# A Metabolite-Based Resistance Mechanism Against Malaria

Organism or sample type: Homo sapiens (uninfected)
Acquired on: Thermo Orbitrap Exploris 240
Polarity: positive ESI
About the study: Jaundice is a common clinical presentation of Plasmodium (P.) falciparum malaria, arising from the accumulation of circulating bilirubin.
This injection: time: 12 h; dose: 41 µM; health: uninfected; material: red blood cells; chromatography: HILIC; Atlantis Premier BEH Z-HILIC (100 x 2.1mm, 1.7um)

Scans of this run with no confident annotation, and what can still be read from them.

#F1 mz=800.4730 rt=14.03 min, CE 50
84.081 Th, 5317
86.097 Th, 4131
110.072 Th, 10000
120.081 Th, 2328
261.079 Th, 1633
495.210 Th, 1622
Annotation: Small ions: 110.072 C5H8N3+, 86.097 C5H12N+, 84.081 C5H10N+. Commonly read as 110.072 (histidine immonium), 86.097 (leucine or isoleucine immonium), 84.081 (lysine or pipecolate immonium), though other structures fit. Formula: undetermined. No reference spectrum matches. The spectrum may be mixed.

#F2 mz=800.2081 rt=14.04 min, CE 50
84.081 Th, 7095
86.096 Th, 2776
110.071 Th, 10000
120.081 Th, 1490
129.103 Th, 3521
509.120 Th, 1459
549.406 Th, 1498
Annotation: Small ions: 120.081 C8H10N+, 110.071 C5H8N3+, 86.096 C5H12N+, 84.081 C5H10N+. Commonly read as 110.071 (histidine immonium), 86.096 (leucine or isoleucine immonium), 84.081 (lysine or pipecolate immonium), though other structures fit. Formula: undetermined. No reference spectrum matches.

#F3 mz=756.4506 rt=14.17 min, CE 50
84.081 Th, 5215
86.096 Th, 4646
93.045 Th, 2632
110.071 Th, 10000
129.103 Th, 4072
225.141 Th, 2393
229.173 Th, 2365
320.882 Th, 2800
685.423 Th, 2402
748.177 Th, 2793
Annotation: Small ions: 110.071 C5H8N3+, 93.045 C5H5N2+, 86.096 C5H12N+, 84.081 C5H10N+. Commonly read as 110.071 (histidine immonium), 86.096 (leucine or isoleucine immonium), 84.081 (lysine or pipecolate immonium), though other structures fit. Formula: undetermined. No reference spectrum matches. The spectrum may be mixed.

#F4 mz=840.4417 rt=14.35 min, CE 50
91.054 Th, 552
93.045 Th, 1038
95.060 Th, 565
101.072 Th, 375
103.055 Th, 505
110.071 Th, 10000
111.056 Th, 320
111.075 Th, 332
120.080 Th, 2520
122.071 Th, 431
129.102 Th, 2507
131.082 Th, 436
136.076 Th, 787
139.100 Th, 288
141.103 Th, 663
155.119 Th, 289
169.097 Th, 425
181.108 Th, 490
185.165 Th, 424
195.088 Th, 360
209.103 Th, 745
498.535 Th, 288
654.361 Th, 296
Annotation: Small ions: 136.076 C8H10NO+, 129.102 C6H13N2O+, 120.080 C8H10N+, 110.071 C5H8N3+, 95.060 C5H7N2+, 93.045 C5H5N2+, 91.054 C7H7+. Commonly read as 120.080 (phenylalanine immonium), 110.071 (histidine immonium), though other structures fit. Formula: undetermined. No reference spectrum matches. The spectrum may be mixed.

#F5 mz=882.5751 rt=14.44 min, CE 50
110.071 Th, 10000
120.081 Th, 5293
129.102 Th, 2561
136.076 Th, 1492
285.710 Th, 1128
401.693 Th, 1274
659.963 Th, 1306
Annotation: Small ions: 136.076 C8H10NO+, 120.081 C8H10N+, 110.071 C5H8N3+. Commonly read as 120.081 (phenylalanine immonium), 110.071 (histidine immonium), though other structures fit. Formula: undetermined. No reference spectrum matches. The spectrum may be mixed.

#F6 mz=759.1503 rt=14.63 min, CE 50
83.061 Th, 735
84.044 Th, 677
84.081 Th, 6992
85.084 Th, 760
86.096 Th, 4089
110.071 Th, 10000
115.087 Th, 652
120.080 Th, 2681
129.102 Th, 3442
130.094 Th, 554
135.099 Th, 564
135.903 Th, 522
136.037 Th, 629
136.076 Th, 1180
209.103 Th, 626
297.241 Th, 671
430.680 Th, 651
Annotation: Small ions: 136.076 C8H10NO+, 129.102 C6H13N2O+, 120.080 C8H10N+, 115.087 C5H11N2O+, 110.071 C5H8N3+, 86.096 C5H12N+, 84.081 C5H10N+, 84.044 C4H6NO+, 83.061 C4H7N2+. Commonly read as 120.080 (phenylalanine immonium), 110.071 (histidine immonium), 86.096 (leucine or isoleucine immonium), though other structures fit. Formula: undetermined. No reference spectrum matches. The spectrum may be mixed.

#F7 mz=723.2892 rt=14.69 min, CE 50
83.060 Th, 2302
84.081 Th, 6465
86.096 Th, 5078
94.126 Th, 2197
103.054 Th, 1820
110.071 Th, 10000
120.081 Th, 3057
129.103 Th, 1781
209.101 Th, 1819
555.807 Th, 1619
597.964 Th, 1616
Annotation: Small ions: 120.081 C8H10N+, 110.071 C5H8N3+, 103.054 C8H7+, 86.096 C5H12N+, 84.081 C5H10N+, 83.060 C4H7N2+. Commonly read as 120.081 (phenylalanine immonium), 110.071 (histidine immonium), 86.096 (leucine or isoleucine immonium), though other structures fit. Formula: undetermined. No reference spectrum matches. The spectrum may be mixed.

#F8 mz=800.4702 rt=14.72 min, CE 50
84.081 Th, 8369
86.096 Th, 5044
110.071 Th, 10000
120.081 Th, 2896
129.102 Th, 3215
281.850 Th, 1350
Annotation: Small ions: 129.102 C6H13N2O+, 120.081 C8H10N+, 110.071 C5H8N3+, 86.096 C5H12N+, 84.081 C5H10N+. Commonly read as 120.081 (phenylalanine immonium), 110.071 (histidine immonium), 86.096 (leucine or isoleucine immonium), though other structures fit. Formula: undetermined. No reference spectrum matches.

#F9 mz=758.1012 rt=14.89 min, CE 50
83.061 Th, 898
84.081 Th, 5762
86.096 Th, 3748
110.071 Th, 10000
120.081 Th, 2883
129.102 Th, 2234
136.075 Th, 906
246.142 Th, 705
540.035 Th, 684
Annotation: Small ions: 129.102 C6H13N2O+, 120.081 C8H10N+, 110.071 C5H8N3+, 86.096 C5H12N+, 84.081 C5H10N+, 83.061 C4H7N2+. Commonly read as 120.081 (phenylalanine immonium), 110.071 (histidine immonium), 86.096 (leucine or isoleucine immonium), though other structures fit. Formula: undetermined. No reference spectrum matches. The spectrum may be mixed.

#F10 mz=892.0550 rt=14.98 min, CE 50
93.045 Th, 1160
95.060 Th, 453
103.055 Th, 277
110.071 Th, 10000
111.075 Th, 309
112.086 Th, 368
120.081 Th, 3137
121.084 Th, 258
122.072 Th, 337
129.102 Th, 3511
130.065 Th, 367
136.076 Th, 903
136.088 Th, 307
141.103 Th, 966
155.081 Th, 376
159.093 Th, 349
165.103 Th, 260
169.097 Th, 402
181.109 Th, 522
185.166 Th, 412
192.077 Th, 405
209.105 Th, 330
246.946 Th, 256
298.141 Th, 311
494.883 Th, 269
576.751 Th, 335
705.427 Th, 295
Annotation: Small ions: 136.076 C8H10NO+, 129.102 C6H13N2O+, 120.081 C8H10N+, 110.071 C5H8N3+, 93.045 C5H5N2+. Commonly read as 120.081 (phenylalanine immonium), 110.071 (histidine immonium), though other structures fit. Formula: undetermined. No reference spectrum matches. The spectrum may be mixed.

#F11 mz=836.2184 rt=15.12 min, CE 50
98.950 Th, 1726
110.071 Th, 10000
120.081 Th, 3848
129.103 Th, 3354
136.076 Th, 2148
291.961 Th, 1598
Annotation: Small ions: 136.076 C8H10NO+, 129.103 C6H13N2O+, 120.081 C8H10N+, 110.071 C5H8N3+. Commonly read as 136.076 (tyrosine immonium), 120.081 (phenylalanine immonium), 110.071 (histidine immonium), though other structures fit. Formula: undetermined. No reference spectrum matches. The spectrum may be mixed.

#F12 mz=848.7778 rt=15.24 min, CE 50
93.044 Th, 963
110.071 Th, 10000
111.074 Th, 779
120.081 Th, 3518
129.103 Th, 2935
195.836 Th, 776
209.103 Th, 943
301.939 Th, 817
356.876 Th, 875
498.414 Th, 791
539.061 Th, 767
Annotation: Small ions: 129.103 C6H13N2O+, 120.081 C8H10N+, 110.071 C5H8N3+, 93.044 C5H5N2+. Commonly read as 120.081 (phenylalanine immonium), 110.071 (histidine immonium), though other structures fit. Formula: undetermined. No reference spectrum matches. The spectrum may be mixed.

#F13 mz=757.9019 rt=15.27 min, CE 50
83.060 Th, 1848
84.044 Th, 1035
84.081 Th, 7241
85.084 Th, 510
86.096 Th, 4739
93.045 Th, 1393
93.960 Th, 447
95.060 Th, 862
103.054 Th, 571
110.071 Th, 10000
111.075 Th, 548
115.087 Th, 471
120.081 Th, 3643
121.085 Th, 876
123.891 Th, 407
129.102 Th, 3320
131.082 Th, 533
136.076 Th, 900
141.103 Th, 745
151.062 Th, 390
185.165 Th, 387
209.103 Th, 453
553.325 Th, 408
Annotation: Small ions: 141.103 C7H13N2O+, 131.082 C5H11N2O2+, 129.102 C6H13N2O+, 120.081 C8H10N+, 110.071 C5H8N3+, 103.054 C8H7+, 95.060 C5H7N2+, 93.045 C5H5N2+, 86.096 C5H12N+, 84.081 C5H10N+, 84.044 C4H6NO+, 83.060 C4H7N2+. Commonly read as 120.081 (phenylalanine immonium), 110.071 (histidine immonium), 86.096 (leucine or isoleucine immonium), though other structures fit. Formula: undetermined. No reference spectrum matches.

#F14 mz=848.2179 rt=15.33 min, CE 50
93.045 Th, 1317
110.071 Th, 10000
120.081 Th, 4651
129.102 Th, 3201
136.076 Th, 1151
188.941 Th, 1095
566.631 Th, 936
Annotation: Small ions: 136.076 C8H10NO+, 129.102 C6H13N2O+, 120.081 C8H10N+, 110.071 C5H8N3+, 93.045 C5H5N2+. Commonly read as 120.081 (phenylalanine immonium), 110.071 (histidine immonium), though other structures fit. Formula: undetermined. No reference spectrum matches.

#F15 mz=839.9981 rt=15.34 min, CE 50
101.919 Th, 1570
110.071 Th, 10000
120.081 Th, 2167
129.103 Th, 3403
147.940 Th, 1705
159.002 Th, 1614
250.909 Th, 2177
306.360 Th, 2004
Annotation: Small ions: 120.081 C8H10N+, 110.071 C5H8N3+. Commonly read as 120.081 (phenylalanine immonium), 110.071 (histidine immonium), though other structures fit. Formula: undetermined. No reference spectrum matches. The spectrum may be mixed.

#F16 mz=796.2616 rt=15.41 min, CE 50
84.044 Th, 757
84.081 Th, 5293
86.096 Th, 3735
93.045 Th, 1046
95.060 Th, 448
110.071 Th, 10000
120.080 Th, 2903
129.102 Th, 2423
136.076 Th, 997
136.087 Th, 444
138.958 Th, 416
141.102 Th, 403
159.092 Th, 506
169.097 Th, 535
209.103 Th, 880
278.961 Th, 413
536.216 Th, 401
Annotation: Small ions: 169.097 C8H13N2O2+, 159.092 C10H11N2+, 136.076 C8H10NO+, 129.102 C6H13N2O+, 120.080 C8H10N+, 110.071 C5H8N3+, 93.045 C5H5N2+, 86.096 C5H12N+, 84.081 C5H10N+, 84.044 C4H6NO+. Commonly read as 120.080 (phenylalanine immonium), 110.071 (histidine immonium), 86.096 (leucine or isoleucine immonium), though other structures fit. Formula: undetermined. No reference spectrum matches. The spectrum may be mixed.
